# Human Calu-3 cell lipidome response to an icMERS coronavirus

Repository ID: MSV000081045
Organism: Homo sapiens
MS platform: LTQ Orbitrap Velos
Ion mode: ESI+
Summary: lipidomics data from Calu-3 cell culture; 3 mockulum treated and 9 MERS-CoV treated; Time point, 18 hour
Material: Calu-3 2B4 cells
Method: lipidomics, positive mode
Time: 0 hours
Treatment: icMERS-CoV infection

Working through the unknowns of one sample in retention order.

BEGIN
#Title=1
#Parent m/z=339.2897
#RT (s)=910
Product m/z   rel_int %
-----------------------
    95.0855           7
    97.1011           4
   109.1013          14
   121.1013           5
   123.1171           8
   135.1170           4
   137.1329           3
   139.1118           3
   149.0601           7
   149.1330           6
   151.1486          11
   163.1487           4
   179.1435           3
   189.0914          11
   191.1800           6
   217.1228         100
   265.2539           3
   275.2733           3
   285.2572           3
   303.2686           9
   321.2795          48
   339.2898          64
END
Composition C21H39O3+; not identified further.

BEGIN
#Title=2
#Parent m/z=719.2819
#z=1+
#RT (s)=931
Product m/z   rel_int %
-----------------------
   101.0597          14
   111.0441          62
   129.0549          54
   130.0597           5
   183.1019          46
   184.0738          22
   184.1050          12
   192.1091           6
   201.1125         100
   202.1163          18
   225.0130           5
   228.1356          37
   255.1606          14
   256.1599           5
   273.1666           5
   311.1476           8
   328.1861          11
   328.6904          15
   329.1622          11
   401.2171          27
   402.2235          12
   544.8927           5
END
Fragments with one fitting formula: 129.0549 C6H9O3+, 111.0441 C6H7O2+, 101.0597 C5H9O2+.

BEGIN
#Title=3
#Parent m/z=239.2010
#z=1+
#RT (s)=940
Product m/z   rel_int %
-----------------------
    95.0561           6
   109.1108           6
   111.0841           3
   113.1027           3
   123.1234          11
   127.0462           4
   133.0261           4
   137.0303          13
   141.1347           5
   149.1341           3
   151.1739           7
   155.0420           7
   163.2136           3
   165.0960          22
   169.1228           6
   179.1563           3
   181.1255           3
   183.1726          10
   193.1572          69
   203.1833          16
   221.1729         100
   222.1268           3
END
Composition C15H27O2+; not identified further. This scan alone may not settle the call. Some main peaks are unassigned, so the spectrum may be mixed.

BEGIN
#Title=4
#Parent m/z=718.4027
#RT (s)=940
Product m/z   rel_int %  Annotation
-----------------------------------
   101.0597          10   C5H9O2+
   111.0442          43   C6H7O2+
   129.0549          37   C6H9O3+
   147.0657           5  C6H11O4+
   175.0751           2
   183.1019          41 C10H15O3+
   184.0740           4
   192.1072           8
   201.1128         100 C10H17O4+
   221.0818           3
   228.1361          51
   255.1596          15 C14H23O4+
   273.1700           4 C14H25O5+
   311.1492           7 C16H23O6+
   328.1887          33 C17H28O6+•
   329.1601          17 C16H25O7+
   383.2082           9 C20H31O7+
   401.2180          42 C20H33O8+
   428.2404           5
   511.2555           3
   529.2689           5
   601.3206           9 C30H49O12+
END
Tentative composition C35H60NO14+.

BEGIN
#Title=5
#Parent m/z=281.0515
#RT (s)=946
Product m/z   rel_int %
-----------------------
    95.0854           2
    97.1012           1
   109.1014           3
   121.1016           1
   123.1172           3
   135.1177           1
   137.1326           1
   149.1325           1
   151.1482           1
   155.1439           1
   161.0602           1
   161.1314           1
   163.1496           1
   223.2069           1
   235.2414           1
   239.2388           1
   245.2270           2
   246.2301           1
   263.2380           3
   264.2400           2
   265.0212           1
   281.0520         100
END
Unknown.

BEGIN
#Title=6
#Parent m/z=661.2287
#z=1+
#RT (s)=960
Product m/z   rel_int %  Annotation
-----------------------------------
   149.0238         100   C8H5O3+
   164.9210           2
   193.0500          56  C10H9O4+
   199.0760          27 C13H11O2+
   217.0865          28 C13H13O3+
   235.0971          17 C13H15O4+
   261.1124           9 C15H17O4+
   297.0387           3
   341.0663          23 C18H13O7+
   359.0771          14 C18H15O8+
   383.1133          14 C21H19O7+
   391.1176           2
   401.1239          23 C21H21O8+
   427.1392          14 C23H23O8+
   575.1551          12 C31H27O11+ (C5H10O lost)
   661.2289          12 precursor
END
Tentative composition C36H37O12+.
Chance of each structure for C36H36O12 [M+H]+: 0.15 CC1(C)COC(=O)c2ccccc2C(=O)OCCOC(=O)c2ccccc2C(=O)OCC(C)(C)COC(=O)c2ccccc2C(=O)OC1 (in silico); 0.85 none of these

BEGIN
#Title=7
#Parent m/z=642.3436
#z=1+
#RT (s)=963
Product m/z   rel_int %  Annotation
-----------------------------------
   107.0492           4    C7H7O+
   133.0653           6    C9H9O+
   135.0807          60   C9H11O+
   147.0809           6  C10H11O+
   159.0807           3
   161.0964           7  C11H13O+
   173.0965          10  C12H13O+
   191.1070         100 C12H15O2+
   323.1656           3
   325.1808          10 C21H25O3+
   475.2475           8 C30H35O5+
END
[M+NH4]+ of C39H44O7; best candidate, uncertain: CC(C)(c1ccc(OCC(O)COc2ccc(C(C)(C)c3ccc(OCC4CO4)cc3)cc2)cc1)c1ccc(OCC2CO2)cc1. Class: Benzene and substituted derivatives.
Chance of each structure for C39H44O7 [M+NH4]+: 0.69 CC(C)(c1ccc(OCC(O)COc2ccc(C(C)(C)c3ccc(OCC4CO4)cc3)cc2)cc1)c1ccc(OCC2CO2)cc1; 0.31 none of these

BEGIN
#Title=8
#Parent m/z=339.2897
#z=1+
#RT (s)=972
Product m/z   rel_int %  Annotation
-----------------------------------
    93.0697           2     C7H9+
    95.0854          11    C7H11+
    97.1011           9    C7H13+
   107.0858           4    C8H11+
   109.1013          10    C8H13+
   111.0804           2   C7H11O+
   111.1169           4    C8H15+
   121.1014          10    C9H13+
   123.1172           5    C9H15+
   135.1173          10   C10H15+
   137.1325           2   C10H17+
   149.0599           2
   149.1328           6   C11H17+
   151.1483           4   C11H19+
   163.1486           4   C12H19+
   177.1640           3   C13H21+
   217.1225           2
   247.2421           4 C18H31+ (C3H8O3 lost)
   265.2530           5 C18H33O+ (C3H6O2 lost)
   283.1465          14
   321.2793           9 C21H37O2+ (H2O lost)
   339.2898         100 precursor
END
Composition C21H39O3+; not identified further.
